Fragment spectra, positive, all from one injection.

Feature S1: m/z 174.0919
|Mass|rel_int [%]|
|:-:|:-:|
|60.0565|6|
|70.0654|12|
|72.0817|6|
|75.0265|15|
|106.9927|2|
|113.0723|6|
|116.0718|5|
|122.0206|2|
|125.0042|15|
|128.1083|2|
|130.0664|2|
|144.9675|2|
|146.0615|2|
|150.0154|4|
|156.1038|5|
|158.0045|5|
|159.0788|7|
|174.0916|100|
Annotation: Best ion formula, uncertain: C11H12NO+. The call may need more than this one scan. Elutes at 1.5 min.

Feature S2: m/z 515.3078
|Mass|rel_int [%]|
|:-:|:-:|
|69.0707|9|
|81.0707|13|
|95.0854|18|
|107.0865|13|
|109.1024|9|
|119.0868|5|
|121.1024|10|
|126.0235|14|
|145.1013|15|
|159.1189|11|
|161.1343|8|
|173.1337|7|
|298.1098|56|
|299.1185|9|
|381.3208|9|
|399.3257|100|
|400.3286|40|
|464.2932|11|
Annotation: Fragments with one fitting formula: 173.1337 C13H17+, 145.1013 C11H13+, 121.1024 C9H13+, 109.1024 C8H13+, 107.0865 C8H11+, 95.0854 C7H11+, 81.0707 C6H9+, 69.0707 C5H9+. Formula: undetermined. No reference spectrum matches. Elutes at 4.6 min.

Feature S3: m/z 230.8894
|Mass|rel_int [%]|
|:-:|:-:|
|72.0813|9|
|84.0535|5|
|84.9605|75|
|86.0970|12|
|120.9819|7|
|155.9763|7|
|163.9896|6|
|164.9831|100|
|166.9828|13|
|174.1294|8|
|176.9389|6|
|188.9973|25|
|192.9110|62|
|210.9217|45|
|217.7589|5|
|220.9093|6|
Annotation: Formula: undetermined. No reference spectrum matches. Elutes at 8.3 min.

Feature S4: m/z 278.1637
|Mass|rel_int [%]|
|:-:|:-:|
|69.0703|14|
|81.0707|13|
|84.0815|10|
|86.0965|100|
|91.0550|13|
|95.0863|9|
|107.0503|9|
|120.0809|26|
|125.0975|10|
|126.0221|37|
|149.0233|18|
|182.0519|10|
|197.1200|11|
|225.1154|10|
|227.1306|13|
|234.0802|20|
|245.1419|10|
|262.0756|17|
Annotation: Fragments with one fitting formula: 120.0809 C8H10N+, 95.0863 C7H11+, 91.0550 C7H7+, 86.0965 C5H12N+, 84.0815 C5H10N+, 81.0707 C6H9+, 69.0703 C5H9+. Formula: undetermined. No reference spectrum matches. Elutes at 2.7 min.

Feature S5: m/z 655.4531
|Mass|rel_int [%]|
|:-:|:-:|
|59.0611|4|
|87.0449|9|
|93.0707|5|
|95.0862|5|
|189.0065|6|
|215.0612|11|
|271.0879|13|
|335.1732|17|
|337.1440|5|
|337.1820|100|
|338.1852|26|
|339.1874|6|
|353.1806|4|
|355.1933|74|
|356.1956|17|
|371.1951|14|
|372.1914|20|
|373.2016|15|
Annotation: Fragments with one fitting formula: 87.0449 C4H7O2+. Tentative formulas, best first: C35H63N2O9+ (score 0.08, explains 95%). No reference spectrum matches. Elutes at 5.5 min.

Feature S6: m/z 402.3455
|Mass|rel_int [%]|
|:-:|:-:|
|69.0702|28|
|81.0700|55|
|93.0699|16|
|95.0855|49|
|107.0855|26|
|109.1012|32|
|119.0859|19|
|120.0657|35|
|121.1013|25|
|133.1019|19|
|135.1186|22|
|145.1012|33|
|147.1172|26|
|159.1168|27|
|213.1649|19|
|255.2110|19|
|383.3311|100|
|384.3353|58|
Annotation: Ion formula C27H45O2+; adduct and structure open. Class: Steroids and steroid derivatives. What was isolated is the M+1 isotope of that ion. Elutes at 5.1 min.

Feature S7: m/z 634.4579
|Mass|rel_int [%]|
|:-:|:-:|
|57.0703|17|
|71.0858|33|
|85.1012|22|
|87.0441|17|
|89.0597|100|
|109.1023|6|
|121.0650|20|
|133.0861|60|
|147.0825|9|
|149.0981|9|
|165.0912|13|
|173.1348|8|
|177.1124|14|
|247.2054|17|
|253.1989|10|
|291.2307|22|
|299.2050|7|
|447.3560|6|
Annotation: Fragments with one fitting formula: 109.1023 C8H13+, 89.0597 C4H9O2+, 87.0441 C4H7O2+, 85.1012 C6H13+, 71.0858 C5H11+, 57.0703 C4H9+. Formula: undetermined. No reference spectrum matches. Elutes at 5.4 min.

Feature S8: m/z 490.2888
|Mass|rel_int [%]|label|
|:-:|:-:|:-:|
|81.0700|29|C6H9+|
|86.0965|21|C5H12N+|
|95.0855|33|C7H11+|
|104.1070|100|C5H14NO+|
|107.0856|22|C8H11+|
|109.1012|27|C8H13+|
|119.0858|20|C9H11+|
|121.1013|20|C9H13+|
|135.1185|21||
|147.1172|17|C11H15+|
|149.0963|17|C10H13O+|
|165.0911|27|C10H13O2+|
|184.0736|73||
|187.1120|70|C13H15O+|
|188.1152|19||
|203.1070|45|C13H15O2+|
|357.2787|40||
|431.2170|25|C19H37NaO7P+ (loss of C3H9N)|
Annotation: A weak lead: LPC 14:0, C22H46NO7P, [M+Na]+. This ion alone may not settle the call. Elutes at 5.0 min.

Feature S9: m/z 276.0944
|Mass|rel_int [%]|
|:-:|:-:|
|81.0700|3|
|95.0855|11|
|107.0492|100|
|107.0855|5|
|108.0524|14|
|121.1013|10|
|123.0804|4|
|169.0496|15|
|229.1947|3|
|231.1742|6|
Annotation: Fragments with one fitting formula: 95.0855 C7H11+. Formula: undetermined. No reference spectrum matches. Elutes at 3.7 min.

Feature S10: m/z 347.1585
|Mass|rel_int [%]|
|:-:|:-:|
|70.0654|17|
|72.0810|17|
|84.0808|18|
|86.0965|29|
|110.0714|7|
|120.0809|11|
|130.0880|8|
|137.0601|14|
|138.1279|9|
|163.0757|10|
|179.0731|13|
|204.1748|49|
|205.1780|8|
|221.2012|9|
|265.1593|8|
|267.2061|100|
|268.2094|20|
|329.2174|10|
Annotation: Fragments with one fitting formula: 138.1279 C9H16N+, 120.0809 C8H10N+, 86.0965 C5H12N+, 84.0808 C5H10N+, 72.0810 C4H10N+, 70.0654 C4H8N+. Formula: undetermined. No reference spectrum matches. Elutes at 2.0 min.

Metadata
Organism: Mus musculus
Acquired on: Q-Exactive
Study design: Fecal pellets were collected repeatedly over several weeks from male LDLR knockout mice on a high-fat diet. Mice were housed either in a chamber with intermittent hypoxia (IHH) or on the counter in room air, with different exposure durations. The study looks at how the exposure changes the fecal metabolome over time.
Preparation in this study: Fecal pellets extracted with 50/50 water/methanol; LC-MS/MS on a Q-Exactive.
Sample: dose: 8 weeks; extract: 50/50 water/methanol; time: collection 12; medium: high-fat diet; setting: In chamber; genotype: LDLR knockout; cage: 2; treatment: intermittent hypoxia (IHH); material: feces; latitude and longitude as deposited: 32.84 N, 117.26 W
Project: Mouse Fecal Metabolites
Tags: Mouse, Fecal, Feces
Repository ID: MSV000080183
